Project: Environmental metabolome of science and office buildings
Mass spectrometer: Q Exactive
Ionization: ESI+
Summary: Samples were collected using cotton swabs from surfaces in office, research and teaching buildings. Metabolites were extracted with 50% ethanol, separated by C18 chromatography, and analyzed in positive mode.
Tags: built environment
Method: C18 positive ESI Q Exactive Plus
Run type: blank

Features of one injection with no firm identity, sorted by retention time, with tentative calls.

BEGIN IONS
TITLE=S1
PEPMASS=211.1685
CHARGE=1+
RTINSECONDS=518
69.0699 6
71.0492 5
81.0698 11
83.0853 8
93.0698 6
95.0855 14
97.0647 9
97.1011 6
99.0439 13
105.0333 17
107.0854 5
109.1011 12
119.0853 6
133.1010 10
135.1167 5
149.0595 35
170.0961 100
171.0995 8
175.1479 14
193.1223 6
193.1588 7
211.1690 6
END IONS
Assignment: C13H23O2+; most likely C13H22O2 as [M+H]+. No structure assigned. Some main peaks are unassigned, so the spectrum may be mixed.

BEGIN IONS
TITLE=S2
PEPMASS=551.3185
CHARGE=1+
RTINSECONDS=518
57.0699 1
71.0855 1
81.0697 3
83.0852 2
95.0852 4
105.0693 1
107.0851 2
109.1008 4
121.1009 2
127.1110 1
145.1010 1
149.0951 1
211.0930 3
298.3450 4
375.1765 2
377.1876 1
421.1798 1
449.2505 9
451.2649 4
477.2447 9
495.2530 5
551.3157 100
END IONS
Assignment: Ion formula probably C28H48NaO9+. Confidence 0.58.
Peak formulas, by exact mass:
  551.3157 C28H48NaO9+ precursor
  477.2447 C24H38NaO8+ (C4H10O lost)
  451.2649 C23H40NaO7+
  449.2505 C23H38NaO7+
  375.1765 C19H28NaO6+
  211.0930 C9H16NaO4+
  149.0951 C10H13O+
  145.1010 C11H13+
  127.1110 C8H15O+
  121.1009 C9H13+
  109.1008 C8H13+
  107.0851 C8H11+
  105.0693 C8H9+
  95.0852 C7H11+
  83.0852 C6H11+
  81.0697 C6H9+
  71.0855 C5H11+
  57.0699 C4H9+

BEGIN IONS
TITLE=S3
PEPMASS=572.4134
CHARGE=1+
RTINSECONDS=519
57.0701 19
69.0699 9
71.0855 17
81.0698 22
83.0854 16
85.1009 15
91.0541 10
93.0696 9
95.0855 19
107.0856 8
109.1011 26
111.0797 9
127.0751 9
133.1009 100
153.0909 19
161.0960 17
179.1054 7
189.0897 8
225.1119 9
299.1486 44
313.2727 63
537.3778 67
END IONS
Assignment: Ion formula probably C31H58NO8+.
Peak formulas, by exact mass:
  537.3778 C31H53O7+ (H2O + NH3 lost)
  313.2727 C19H37O3+
  299.1486 C15H23O6+
  225.1119 C12H17O4+
  161.0960 C11H13O+
  153.0909 C9H13O2+
  133.1009 C10H13+
  127.0751 C7H11O2+
  111.0797 C7H11O+
  109.1011 C8H13+
  107.0856 C8H11+
  95.0855 C7H11+
  93.0696 C7H9+
  91.0541 C7H7+
  85.1009 C6H13+
  83.0854 C6H11+
  81.0698 C6H9+
  71.0855 C5H11+
  69.0699 C5H9+
  57.0701 C4H9+

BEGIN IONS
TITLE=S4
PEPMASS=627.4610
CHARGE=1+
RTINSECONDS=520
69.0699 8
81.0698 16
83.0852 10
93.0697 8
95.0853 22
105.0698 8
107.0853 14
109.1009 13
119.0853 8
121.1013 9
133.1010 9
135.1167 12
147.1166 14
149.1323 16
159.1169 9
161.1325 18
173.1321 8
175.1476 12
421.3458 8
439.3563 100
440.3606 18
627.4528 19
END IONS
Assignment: C39H63O6+; most likely C39H62O6 as [M+H]+. No structure assigned. This scan alone may not settle the call. Confidence 0.82.
Candidates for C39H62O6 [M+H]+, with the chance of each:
  C=C(C)C1CCC2(C(=O)OCC)CCC3(C)C(CCC4C5(C)CCC(OC(=O)CC(C)(C)CC(=O)O)C(C)(C)C5CCC43C)C12 (6%)
  C=C(C)C1CCC2(C(=O)OCCC)CCC3(C)C(CCC4C5(C)CCC(OC(=O)CC(C)(C)C(=O)O)C(C)(C)C5CCC43C)C12 (5%)
  CC1(C)CCC2(C(=O)O)CCC3(C)C(=CCC4C5(C)CCC(OC(=O)CCCCCCCC(=O)O)C(C)(C)C5CCC43C)C2C1 (in silico) (3%)
  not listed (86%)
Peak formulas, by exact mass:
  439.3563 C30H47O2+
  421.3458 C30H45O+
  175.1476 C13H19+
  173.1321 C13H17+
  161.1325 C12H17+
  159.1169 C12H15+
  149.1323 C11H17+
  147.1166 C11H15+
  135.1167 C10H15+
  133.1010 C10H13+
  121.1013 C9H13+
  119.0853 C9H11+
  109.1009 C8H13+
  107.0853 C8H11+
  105.0698 C8H9+
  95.0853 C7H11+
  93.0697 C7H9+
  83.0852 C6H11+
  81.0698 C6H9+
  69.0699 C5H9+

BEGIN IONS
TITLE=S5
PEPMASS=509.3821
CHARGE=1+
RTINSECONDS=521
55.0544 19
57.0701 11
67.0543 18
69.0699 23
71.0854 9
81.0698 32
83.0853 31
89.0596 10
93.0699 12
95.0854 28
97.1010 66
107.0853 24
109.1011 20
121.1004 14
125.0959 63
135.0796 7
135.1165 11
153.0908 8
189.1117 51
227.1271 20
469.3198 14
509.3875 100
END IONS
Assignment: Formula candidates: C30H53O6+, score 0.73. Top candidate: [M+H]+ of C30H52O6. Assuming C30H53O6+: assigned ions: 227.1271 C12H19O4+, 189.1117 C9H17O4+, 153.0908 C9H13O2+, 135.1165 C10H15+, 135.0796 C9H11O+, 125.0959 C8H13O+, 121.1004 C9H13+, 109.1011 C8H13+, 107.0853 C8H11+, 97.1010 C7H13+, 95.0854 C7H11+, 93.0699 C7H9+, 83.0853 C6H11+, 81.0698 C6H9+, 71.0854 C5H11+, 69.0699 C5H9+, 67.0543 C5H7+, 57.0701 C4H9+, 55.0544 C4H7+. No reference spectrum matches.

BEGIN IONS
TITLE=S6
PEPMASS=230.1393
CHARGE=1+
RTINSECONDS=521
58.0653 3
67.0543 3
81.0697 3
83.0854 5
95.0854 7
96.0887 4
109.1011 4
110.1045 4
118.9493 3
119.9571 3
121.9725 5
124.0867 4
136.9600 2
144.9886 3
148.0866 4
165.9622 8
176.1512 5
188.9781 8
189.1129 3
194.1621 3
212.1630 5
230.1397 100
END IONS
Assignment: Ion formula probably C12H16N5+. This spectrum alone may not be enough to confirm it.

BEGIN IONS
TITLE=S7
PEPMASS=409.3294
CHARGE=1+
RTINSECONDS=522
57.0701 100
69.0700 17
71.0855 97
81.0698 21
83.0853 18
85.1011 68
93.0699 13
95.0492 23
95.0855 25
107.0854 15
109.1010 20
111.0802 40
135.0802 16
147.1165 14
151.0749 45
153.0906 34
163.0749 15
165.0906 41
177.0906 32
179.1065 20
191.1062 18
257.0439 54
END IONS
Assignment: By mass alone: 147.1165 C11H15+, 135.0802 C9H11O+, 111.0802 C7H11O+, 109.1010 C8H13+, 107.0854 C8H11+, 95.0855 C7H11+, 95.0492 C6H7O+, 93.0699 C7H9+, 85.1011 C6H13+, 83.0853 C6H11+, 81.0698 C6H9+, 71.0855 C5H11+, 69.0700 C5H9+, 57.0701 C4H9+. Formula candidates: C25H45O4+, score 0.44. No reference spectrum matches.

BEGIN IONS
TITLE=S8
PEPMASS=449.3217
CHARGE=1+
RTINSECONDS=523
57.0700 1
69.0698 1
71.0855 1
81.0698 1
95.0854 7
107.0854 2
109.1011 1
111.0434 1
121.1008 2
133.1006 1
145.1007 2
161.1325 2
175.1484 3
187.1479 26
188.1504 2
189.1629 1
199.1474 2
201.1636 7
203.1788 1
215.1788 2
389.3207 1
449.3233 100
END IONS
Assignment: Ion formula probably C25H46NaO5+. This scan alone may not settle the call. Confidence 0.75.
Peak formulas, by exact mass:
  449.3233 C25H46NaO5+ precursor
  215.1788 C16H23+
  203.1788 C15H23+
  201.1636 C15H21+
  199.1474 C15H19+
  187.1479 C14H19+
  175.1484 C13H19+
  161.1325 C12H17+
  145.1007 C11H13+
  121.1008 C9H13+
  109.1011 C8H13+
  107.0854 C8H11+
  95.0854 C7H11+
  81.0698 C6H9+
  71.0855 C5H11+

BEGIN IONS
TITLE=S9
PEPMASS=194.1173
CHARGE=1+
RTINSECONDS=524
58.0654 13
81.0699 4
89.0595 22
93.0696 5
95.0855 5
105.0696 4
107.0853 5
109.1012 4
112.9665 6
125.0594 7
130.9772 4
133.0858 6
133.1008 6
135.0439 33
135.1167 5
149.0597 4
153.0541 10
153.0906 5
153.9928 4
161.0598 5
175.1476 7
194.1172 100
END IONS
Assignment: C11H16NO2+; most likely C11H15NO2 as [M+H]+. No structure assigned. Confidence 0.85.
Candidates, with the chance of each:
  3,4-Methylenedioxy-N-methylamphetamine (MDMA), CNC(C)Cc1ccc2c(c1)OCO2 as [M+H]+ (16%)
  1,3-Benzodioxolylbutanamine, CCC(N)Cc1ccc2c(c1)OCO2 as [M+H]+ (6%)
  (4-carboxyphenyl)methyl-trimethylazanium, C[N+](C)(C)Cc1ccc(C(=O)O)cc1 as [M]+ (5%)
  not listed (73%)
Peak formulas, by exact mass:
  194.1172 C11H16NO2+ precursor
  153.0906 C9H13O2+ (C2H3N lost)
  149.0597 C9H9O2+ (C2H7N lost)
  135.1167 C10H15+ (CHNO2 lost)
  135.0439 C8H7O2+ (C3H9N lost)
  133.1008 C10H13+ (CH3NO2 lost)
  125.0594 C7H9O2+ (C4H7N lost)
  109.1012 C8H13+ (C3H3NO2 lost)
  107.0853 C8H11+ (C3H5NO2 lost)
  105.0696 C8H9+ (C3H7NO2 lost)
  95.0855 C7H11+ (C4H5NO2 lost)
  93.0696 C7H9+
  81.0699 C6H9+
  58.0654 C3H8N+

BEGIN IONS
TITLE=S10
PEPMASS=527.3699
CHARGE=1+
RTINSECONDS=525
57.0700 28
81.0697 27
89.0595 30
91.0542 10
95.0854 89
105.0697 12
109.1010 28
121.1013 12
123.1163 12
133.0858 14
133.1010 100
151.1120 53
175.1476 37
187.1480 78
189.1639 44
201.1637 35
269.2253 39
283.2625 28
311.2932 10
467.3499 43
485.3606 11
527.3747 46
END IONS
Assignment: Neutral losses: C2H2O to 485.3606, C2H4O2 to 467.3499. By mass alone: 151.1120 C10H15O+, 133.1010 C10H13+, 133.0858 C6H13O3+, 123.1163 C9H15+, 121.1013 C9H13+, 109.1010 C8H13+, 105.0697 C8H9+, 95.0854 C7H11+, 91.0542 C7H7+, 89.0595 C4H9O2+, 81.0697 C6H9+, 57.0700 C4H9+. No formula scored well. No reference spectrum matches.

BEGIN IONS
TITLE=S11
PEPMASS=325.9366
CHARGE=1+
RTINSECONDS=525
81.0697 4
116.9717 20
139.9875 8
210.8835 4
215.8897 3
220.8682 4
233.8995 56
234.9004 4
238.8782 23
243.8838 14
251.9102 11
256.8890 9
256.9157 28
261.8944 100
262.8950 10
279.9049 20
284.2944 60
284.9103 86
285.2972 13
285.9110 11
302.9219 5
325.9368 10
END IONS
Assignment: Reads as inorganic or metal-containing ion. Confidence 0.80.

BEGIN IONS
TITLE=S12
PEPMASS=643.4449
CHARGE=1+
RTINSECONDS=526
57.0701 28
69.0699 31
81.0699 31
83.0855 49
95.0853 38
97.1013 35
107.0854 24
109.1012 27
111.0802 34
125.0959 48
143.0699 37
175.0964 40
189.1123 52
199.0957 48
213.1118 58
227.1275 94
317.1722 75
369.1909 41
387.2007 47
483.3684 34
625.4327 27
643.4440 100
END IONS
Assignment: By mass alone: 143.0699 C7H11O3+, 125.0959 C8H13O+, 111.0802 C7H11O+, 109.1012 C8H13+, 107.0854 C8H11+, 97.1013 C7H13+, 95.0853 C7H11+, 83.0855 C6H11+, 81.0699 C6H9+, 69.0699 C5H9+, 57.0701 C4H9+. Formula candidates: C34H64N2O7P+, score 0.17. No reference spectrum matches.

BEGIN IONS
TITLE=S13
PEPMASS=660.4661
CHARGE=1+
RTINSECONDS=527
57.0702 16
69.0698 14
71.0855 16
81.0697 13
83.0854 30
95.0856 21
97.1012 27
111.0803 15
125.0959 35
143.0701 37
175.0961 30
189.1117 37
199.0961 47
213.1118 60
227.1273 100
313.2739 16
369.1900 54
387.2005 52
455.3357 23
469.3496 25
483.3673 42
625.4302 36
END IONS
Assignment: Ion formula probably C35H66NO10+.
Peak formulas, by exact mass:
  625.4302 C35H61O9+ (H2O + NH3 lost)
  483.3673 C28H51O6+
  455.3357 C26H47O6+
  387.2005 C19H31O8+
  313.2739 C19H37O3+
  227.1273 C12H19O4+
  213.1118 C11H17O4+
  199.0961 C10H15O4+
  189.1117 C9H17O4+
  175.0961 C8H15O4+
  143.0701 C7H11O3+
  125.0959 C8H13O+
  111.0803 C7H11O+
  97.1012 C7H13+
  95.0856 C7H11+
  83.0854 C6H11+
  81.0697 C6H9+
  71.0855 C5H11+
  69.0698 C5H9+
  57.0702 C4H9+

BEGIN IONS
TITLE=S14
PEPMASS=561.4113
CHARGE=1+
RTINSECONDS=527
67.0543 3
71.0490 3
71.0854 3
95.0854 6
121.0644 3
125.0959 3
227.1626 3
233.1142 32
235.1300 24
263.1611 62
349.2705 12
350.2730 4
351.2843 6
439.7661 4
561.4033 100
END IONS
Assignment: By mass alone: 125.0959 C8H13O+, 95.0854 C7H11+, 67.0543 C5H7+. No formula scored well. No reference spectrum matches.

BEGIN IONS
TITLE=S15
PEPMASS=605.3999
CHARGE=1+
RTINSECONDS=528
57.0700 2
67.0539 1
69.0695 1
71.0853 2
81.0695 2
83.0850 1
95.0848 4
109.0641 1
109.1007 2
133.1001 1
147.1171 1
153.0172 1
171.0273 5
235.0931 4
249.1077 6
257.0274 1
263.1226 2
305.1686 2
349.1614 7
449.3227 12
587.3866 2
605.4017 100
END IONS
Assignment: Ion formula probably C33H58NaO8+. Confidence 0.59.
Peak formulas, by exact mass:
  605.4017 C33H58NaO8+ precursor
  449.3227 C25H46NaO5+
  349.1614 C17H26NaO6+
  257.0274 C8H10NaO8+
  235.0931 C11H16NaO4+
  153.0172 C7H5O4+
  147.1171 C11H15+
  133.1001 C10H13+
  109.1007 C8H13+
  109.0641 C7H9O+
  95.0848 C7H11+
  83.0850 C6H11+
  81.0695 C6H9+
  71.0853 C5H11+
  69.0695 C5H9+
  67.0539 C5H7+
  57.0700 C4H9+

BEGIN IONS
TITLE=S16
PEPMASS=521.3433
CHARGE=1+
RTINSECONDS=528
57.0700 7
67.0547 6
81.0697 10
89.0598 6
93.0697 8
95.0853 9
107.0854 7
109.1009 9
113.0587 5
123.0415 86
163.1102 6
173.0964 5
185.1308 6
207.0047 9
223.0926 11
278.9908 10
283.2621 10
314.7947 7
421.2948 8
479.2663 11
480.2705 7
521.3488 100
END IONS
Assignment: By mass alone: 109.1009 C8H13+, 107.0854 C8H11+, 95.0853 C7H11+, 93.0697 C7H9+, 89.0598 C4H9O2+, 81.0697 C6H9+, 57.0700 C4H9+. No formula scored well. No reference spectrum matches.

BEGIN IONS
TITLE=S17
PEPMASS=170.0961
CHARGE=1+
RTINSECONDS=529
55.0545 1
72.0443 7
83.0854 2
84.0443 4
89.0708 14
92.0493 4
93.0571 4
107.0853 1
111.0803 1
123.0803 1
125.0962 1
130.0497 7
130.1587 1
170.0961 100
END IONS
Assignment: Composition C12H12N+; not identified further.

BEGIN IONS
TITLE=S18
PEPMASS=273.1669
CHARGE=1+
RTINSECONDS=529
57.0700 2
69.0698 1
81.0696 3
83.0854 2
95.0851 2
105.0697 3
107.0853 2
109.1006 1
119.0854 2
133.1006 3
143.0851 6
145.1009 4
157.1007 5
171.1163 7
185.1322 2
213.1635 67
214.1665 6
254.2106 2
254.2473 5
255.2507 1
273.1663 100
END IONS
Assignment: By mass alone: 171.1163 C13H15+, 157.1007 C12H13+, 145.1009 C11H13+, 143.0851 C11H11+. Formula candidates: C18H25S+, score 0.47. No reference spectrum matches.

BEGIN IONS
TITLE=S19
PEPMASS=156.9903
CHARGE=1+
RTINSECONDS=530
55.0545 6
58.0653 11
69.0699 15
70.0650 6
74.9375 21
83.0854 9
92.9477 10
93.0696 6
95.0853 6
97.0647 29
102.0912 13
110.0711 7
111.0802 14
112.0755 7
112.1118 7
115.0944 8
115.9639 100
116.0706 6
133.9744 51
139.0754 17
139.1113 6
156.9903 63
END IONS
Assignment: Reads as inorganic or metal-containing ion. This scan alone may not settle the call. Confidence 0.78.

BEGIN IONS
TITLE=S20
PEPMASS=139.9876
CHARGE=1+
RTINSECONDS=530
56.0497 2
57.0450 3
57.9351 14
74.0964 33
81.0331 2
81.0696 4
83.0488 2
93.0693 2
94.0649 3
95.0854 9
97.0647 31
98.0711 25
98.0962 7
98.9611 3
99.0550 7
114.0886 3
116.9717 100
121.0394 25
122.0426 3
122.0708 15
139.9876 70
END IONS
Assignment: Reads as inorganic or metal-containing ion. This scan alone may not settle the call. Confidence 0.78.

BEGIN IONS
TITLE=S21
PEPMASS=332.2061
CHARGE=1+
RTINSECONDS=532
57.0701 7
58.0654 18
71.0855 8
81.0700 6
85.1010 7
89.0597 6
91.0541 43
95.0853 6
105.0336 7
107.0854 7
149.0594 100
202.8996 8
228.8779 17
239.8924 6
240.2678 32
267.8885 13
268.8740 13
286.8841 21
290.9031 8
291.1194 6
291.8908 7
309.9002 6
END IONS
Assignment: Ion formula probably C16H30NO6+. This spectrum alone may not be enough to confirm it. Confidence 0.70.
Peak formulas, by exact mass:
  149.0594 C9H9O2+
  107.0854 C8H11+
  105.0336 C7H5O+
  95.0853 C7H11+
  91.0541 C7H7+
  89.0597 C4H9O2+
  85.1010 C6H13+
  81.0700 C6H9+
  71.0855 C5H11+
  58.0654 C3H8N+
  57.0701 C4H9+

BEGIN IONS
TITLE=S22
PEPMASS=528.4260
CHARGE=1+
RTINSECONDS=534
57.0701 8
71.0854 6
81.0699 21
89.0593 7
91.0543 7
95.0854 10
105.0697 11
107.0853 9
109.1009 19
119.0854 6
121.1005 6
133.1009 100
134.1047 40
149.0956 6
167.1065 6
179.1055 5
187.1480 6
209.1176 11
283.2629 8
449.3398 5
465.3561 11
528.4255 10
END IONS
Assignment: C30H58NO6+; most likely C30H54O6 as [M+NH4]+. No structure assigned. Confidence 0.75.
Peak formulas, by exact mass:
  528.4255 C30H58NO6+ precursor
  465.3561 C28H49O5+ (C2H9NO lost)
  283.2629 C18H35O2+
  209.1176 C12H17O3+
  187.1480 C14H19+
  179.1055 C11H15O2+
  167.1065 C10H15O2+
  149.0956 C10H13O+
  133.1009 C10H13+
  121.1005 C9H13+
  119.0854 C9H11+
  109.1009 C8H13+
  107.0853 C8H11+
  105.0697 C8H9+
  95.0854 C7H11+
  91.0543 C7H7+
  81.0699 C6H9+
  71.0854 C5H11+
  57.0701 C4H9+
